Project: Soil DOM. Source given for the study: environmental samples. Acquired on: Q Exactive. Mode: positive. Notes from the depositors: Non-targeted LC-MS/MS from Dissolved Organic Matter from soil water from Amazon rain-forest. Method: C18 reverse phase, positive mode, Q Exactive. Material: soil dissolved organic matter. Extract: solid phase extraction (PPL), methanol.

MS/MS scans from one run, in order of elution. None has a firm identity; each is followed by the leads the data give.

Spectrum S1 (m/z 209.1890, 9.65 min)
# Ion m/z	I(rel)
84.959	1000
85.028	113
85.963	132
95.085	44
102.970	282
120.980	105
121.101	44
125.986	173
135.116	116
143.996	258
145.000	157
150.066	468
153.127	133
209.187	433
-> Best ion formula, uncertain: C14H25O+. Much of the strong signal is not assigned to this ion.

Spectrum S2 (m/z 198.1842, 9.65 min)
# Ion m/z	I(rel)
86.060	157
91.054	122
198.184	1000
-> A weak lead: FA 11:1 amide of methylamine, C12H23NO, [M+H]+.
Assigned peaks: m/z 86.060 C4H8NO+; m/z 91.054 C7H7+; m/z 198.184 C12H24NO+ (precursor)

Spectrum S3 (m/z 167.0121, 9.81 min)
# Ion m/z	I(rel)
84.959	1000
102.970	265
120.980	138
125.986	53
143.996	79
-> Likely inorganic or metal-containing ion.

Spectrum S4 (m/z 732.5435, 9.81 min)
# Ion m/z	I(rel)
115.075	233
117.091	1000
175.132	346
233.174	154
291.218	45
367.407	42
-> Likely PPG (12), CC(O)COC(C)COC(C)COC(C)COC(C)COC(C)COC(C)COC(C)COC(C)COC(C)COC(C)COC(C)CO (C36H74O13, [M+NH4]+). Class: Organooxygen compounds.
Ranked candidates for C36H74O13 [M+NH4]+: PPG (12), CC(O)COC(C)COC(C)COC(C)COC(C)COC(C)COC(C)COC(C)COC(C)COC(C)COC(C)COC(C)CO: 0.88; not listed: 0.12
Assigned peaks: m/z 115.075 C6H11O2+; m/z 117.091 C6H13O2+; m/z 175.132 C9H19O3+; m/z 233.174 C12H25O4+

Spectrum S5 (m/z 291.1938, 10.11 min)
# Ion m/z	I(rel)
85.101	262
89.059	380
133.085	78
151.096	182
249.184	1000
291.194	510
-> Likely formula C18H26O3 ([M+H]+, ion C18H27O3+).
Assigned peaks: m/z 85.101 C6H13+; m/z 249.184 C16H25O2+ (loss of C2H2O); m/z 291.194 C18H27O3+ (precursor)

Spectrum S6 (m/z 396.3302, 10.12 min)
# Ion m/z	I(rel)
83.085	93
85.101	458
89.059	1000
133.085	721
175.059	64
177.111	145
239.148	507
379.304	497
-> Tentatively 2-[2-[2-[2-(2-decoxyethoxy)ethoxy]ethoxy]ethoxy]ethanol, CCCCCCCCCCOCCOCCOCCOCCOCCO or a related isomer (C20H42O6, [M+NH4]+). Class: Organooxygen compounds.
Ranked candidates for C20H42O6 [M+NH4]+: 2-[2-[2-[2-(2-decoxyethoxy)ethoxy]ethoxy]ethoxy]ethanol, CCCCCCCCCCOCCOCCOCCOCCOCCO: 0.51; CCCCC(C)CCCCOCCOCCOCCOCCOCCO: 0.06; CCCCCCC(C)CCOCCOCCOCCOCCOCCO: 0.05; CC(C)CCCCCCCOCCOCCOCCOCCOCCO: 0.04; CCCCCC(C)CCCOCCOCCOCCOCCOCCO: 0.04; not listed: 0.30
Assigned peaks: m/z 83.085 C6H11+; m/z 85.101 C6H13+; m/z 89.059 C4H9O2+; m/z 133.085 C6H13O3+; m/z 177.111 C8H17O4+; m/z 239.148 C10H23O6+; m/z 379.304 C20H43O6+ (loss of NH3)

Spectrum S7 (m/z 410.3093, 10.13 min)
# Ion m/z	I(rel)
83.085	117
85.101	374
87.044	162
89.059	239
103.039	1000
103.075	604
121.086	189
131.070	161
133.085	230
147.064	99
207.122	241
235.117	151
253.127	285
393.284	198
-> [M+NH4]+ of C20H40O7; probably 2-[2-[2-[2-(2-decoxyethoxy)ethoxy]ethoxy]ethoxy]acetic acid, CCCCCCCCCCOCCOCCOCCOCCOCC(=O)O or a near isomer. Class: Carboxylic acids and derivatives.
Ranked candidates for C20H40O7 [M+NH4]+: 2-[2-[2-[2-(2-decoxyethoxy)ethoxy]ethoxy]ethoxy]acetic acid, CCCCCCCCCCOCCOCCOCCOCCOCC(=O)O: 0.71; not listed: 0.29
Assigned peaks: m/z 83.085 C6H11+; m/z 85.101 C6H13+; m/z 87.044 C4H7O2+; m/z 89.059 C4H9O2+; m/z 103.039 C4H7O3+; m/z 103.075 C5H11O2+; m/z 121.086 C5H13O3+; m/z 131.070 C6H11O3+; m/z 133.085 C6H13O3+; m/z 147.064 C6H11O4+; m/z 207.122 C9H19O5+; m/z 253.127 C10H21O7+; m/z 393.284 C20H41O7+ (loss of NH3)

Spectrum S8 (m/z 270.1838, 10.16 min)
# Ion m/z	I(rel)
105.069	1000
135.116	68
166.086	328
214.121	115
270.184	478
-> Best ion formula, uncertain: C18H24NO+.
Assigned peaks: m/z 105.069 C8H9+; m/z 135.116 C10H15+; m/z 214.121 C14H16NO+ (loss of C4H8); m/z 270.184 C18H24NO+ (precursor)

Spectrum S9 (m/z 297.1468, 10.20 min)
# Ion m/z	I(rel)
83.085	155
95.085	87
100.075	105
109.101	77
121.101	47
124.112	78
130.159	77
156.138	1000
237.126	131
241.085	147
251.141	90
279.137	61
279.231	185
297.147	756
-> Best ion formula, uncertain: C19H21O3+. A better scan would help confirm this. Much of the strong signal is not assigned to this ion.

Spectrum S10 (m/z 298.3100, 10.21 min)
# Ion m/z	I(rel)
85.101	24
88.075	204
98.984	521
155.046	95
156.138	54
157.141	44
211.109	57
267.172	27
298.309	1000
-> Fragments with one fitting formula: 156.138 C9H18NO+, 88.075 C4H10NO+.

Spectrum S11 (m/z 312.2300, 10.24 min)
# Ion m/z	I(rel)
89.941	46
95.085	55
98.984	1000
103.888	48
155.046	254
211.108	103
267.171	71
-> Likely formula C14H31O4P ([M+NH4]+, ion C14H35NO4P+). Class: Organic phosphoric acids and derivatives.
Ranked candidates for C14H31O4P [M+NH4]+: dibutyl hexyl phosphate, CCCCCCOP(=O)(OCCCC)OCCCC: 0.11; butyl ethyl octyl phosphate, CCCCCCCCOP(=O)(OCC)OCCCC: 0.04; not listed: 0.85
Assigned peaks: m/z 95.085 C7H11+; m/z 98.984 H4O4P+; m/z 155.046 C4H12O4P+; m/z 211.108 C8H20O4P+; m/z 267.171 C12H28O4P+ (loss of C2H7N)

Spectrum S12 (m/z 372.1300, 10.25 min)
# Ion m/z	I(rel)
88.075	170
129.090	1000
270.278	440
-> Fragments with one fitting formula: 129.090 C7H13O2+, 88.075 C4H10NO+.

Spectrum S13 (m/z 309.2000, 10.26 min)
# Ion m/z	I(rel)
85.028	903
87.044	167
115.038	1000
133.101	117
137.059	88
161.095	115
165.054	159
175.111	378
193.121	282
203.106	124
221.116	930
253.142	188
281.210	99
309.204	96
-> Fragments with one fitting formula: 133.101 C10H13+, 87.044 C4H7O2+, 85.028 C4H5O2+. Candidate ion formulas, none certain: C13H29N2O6+ (70% of fragment height).

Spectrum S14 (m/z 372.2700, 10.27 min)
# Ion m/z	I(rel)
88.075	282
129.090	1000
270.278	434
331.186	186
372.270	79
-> Fragments with one fitting formula: 129.090 C7H13O2+, 88.075 C4H10NO+. Candidate ion formulas, none certain: C18H39NNaO5+ (68% of fragment height).

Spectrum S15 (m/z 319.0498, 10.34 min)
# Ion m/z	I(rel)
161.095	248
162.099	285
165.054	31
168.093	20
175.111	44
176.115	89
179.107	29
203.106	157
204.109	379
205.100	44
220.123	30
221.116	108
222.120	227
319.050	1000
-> Candidate ion formulas, none certain: C12H16ClN2O4S+ (61% of fragment height).

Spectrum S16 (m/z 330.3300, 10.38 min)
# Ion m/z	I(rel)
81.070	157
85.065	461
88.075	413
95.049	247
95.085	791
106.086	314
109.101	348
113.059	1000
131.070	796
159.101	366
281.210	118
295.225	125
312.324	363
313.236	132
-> Fragments with one fitting formula: 113.059 C6H9O2+, 109.101 C8H13+, 106.086 C4H12NO2+, 95.085 C7H11+, 95.049 C6H7O+, 88.075 C4H10NO+, 85.065 C5H9O+, 81.070 C6H9+.

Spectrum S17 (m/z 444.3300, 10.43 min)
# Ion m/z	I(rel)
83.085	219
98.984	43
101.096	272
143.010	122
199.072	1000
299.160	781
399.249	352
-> Likely formula C24H42O6 ([M+NH4]+, ion C24H46NO6+). Much of the strong signal is not assigned to this ion.

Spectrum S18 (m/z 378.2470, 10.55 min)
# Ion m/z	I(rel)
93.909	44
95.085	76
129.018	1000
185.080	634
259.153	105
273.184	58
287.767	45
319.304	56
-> Likely Tributyl citrate, CCCCOC(=O)CC(O)(CC(=O)OCCCC)C(=O)OCCCC (C18H32O7, [M+NH4]+).
Ranked candidates for C18H32O7 [M+NH4]+: Tributyl citrate, CCCCOC(=O)CC(O)(CC(=O)OCCCC)C(=O)OCCCC: 0.76; tris(2-methylpropyl) 2-hydroxypropane-1,2,3-tricarboxylate, CC(C)COC(=O)CC(O)(CC(=O)OCC(C)C)C(=O)OCC(C)C: 0.04; not listed: 0.20
Assigned peaks: m/z 95.085 C7H11+; m/z 129.018 C5H5O4+; m/z 185.080 C9H13O4+; m/z 259.153 C13H23O5+

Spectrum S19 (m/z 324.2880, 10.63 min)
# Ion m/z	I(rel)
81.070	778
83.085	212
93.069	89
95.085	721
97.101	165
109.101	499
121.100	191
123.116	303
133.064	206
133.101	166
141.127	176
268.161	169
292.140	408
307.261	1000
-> Likely formula C20H34O2 ([M+NH4]+, ion C20H38NO2+).
Assigned peaks: m/z 81.070 C6H9+; m/z 83.085 C6H11+; m/z 93.069 C7H9+; m/z 95.085 C7H11+; m/z 97.101 C7H13+; m/z 109.101 C8H13+; m/z 121.100 C9H13+; m/z 123.116 C9H15+; m/z 133.064 C9H9O+; m/z 133.101 C10H13+; m/z 141.127 C9H17O+; m/z 307.261 C20H35O2+ (loss of NH3)

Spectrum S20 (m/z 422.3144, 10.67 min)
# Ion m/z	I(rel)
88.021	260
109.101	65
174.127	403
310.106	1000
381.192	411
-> Best ion formula, uncertain: C27H40N3O+. This ion alone may not settle the call. Much of the strong signal is not assigned to this ion.

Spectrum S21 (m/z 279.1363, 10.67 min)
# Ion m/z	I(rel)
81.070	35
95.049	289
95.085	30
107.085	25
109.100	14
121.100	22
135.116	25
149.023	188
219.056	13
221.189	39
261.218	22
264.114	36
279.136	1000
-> Best ion formula, uncertain: C19H19O2+. The call may need more than this one scan.
Assigned peaks: m/z 81.070 C6H9+; m/z 95.049 C6H7O+; m/z 95.085 C7H11+; m/z 107.085 C8H11+; m/z 109.100 C8H13+; m/z 121.100 C9H13+; m/z 264.114 C18H16O2+•; m/z 279.136 C19H19O2+ (precursor)

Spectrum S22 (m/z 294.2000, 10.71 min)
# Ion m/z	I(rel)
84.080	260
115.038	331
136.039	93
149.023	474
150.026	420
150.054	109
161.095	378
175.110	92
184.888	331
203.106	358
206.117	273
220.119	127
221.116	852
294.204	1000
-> Fragments with one fitting formula: 84.080 C5H10N+. Often a marker: 84.080 (lysine or pipecolate immonium); isomers are possible.

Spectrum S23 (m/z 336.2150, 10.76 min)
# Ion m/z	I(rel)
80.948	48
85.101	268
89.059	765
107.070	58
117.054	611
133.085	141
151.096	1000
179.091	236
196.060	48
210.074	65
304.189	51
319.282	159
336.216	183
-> Best ion formula, uncertain: C19H30NO4+.
Assigned peaks: m/z 85.101 C6H13+; m/z 107.070 C4H11O3+; m/z 117.054 C5H9O3+; m/z 151.096 C6H15O4+; m/z 196.060 C9H10NO4+; m/z 210.074 C10H12NO4+; m/z 304.189 C18H26NO3+ (loss of CH4O); m/z 336.216 C19H30NO4+ (precursor)

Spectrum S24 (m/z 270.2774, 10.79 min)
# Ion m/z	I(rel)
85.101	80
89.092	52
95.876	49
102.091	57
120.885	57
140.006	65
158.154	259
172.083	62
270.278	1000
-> Likely formula C17H35NO ([M+H]+, ion C17H36NO+).
Ranked candidates for C17H35NO [M+H]+: Capsi-amide, CC(=O)NCCCCCCCCCCCCC(C)C: 0.20; N-dodecylpentanamide, CCCCCCCCCCCCNC(=O)CCCC: 0.14; N-octylnonanamide, CCCCCCCCNC(=O)CCCCCCCC: 0.05; N-Methyl hexadecanamide, CCCCCCCCCCCCCCCC(=O)NC: 0.04; not listed: 0.57
Assigned peaks: m/z 85.101 C6H13+; m/z 102.091 C5H12NO+; m/z 158.154 C9H20NO+; m/z 270.278 C17H36NO+ (precursor)

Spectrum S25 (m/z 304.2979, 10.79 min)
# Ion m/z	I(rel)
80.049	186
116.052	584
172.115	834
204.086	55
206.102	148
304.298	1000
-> Best ion formula, uncertain: C21H38N+. A better scan would help confirm this.

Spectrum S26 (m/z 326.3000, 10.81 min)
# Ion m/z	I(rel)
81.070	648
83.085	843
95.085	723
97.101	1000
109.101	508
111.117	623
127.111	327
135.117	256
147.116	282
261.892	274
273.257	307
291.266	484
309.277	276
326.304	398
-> Fragments with one fitting formula: 111.117 C8H15+, 109.101 C8H13+, 97.101 C7H13+, 95.085 C7H11+, 83.085 C6H11+, 81.070 C6H9+.

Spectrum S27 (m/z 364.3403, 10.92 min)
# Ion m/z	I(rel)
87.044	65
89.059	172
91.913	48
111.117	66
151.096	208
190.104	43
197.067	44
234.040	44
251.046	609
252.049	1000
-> Best ion formula, uncertain: C20H46NO4+. Much of the strong signal is not assigned to this ion.

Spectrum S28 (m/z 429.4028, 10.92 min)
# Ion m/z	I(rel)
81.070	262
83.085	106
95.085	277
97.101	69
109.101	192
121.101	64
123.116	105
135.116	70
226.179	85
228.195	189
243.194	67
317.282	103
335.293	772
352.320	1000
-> Fragments with one fitting formula: 135.116 C10H15+, 123.116 C9H15+, 121.101 C9H13+, 109.101 C8H13+, 97.101 C7H13+, 95.085 C7H11+, 83.085 C6H11+, 81.070 C6H9+. Candidate ion formulas, none certain: C25H53N2O3+ (79% of fragment height).

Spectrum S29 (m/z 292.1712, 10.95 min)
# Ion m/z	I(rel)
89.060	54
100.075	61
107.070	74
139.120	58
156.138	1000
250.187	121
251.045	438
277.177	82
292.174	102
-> Fragments with one fitting formula: 156.138 C9H18NO+, 107.070 C4H11O3+, 100.075 C5H10NO+, 89.060 C4H9O2+.
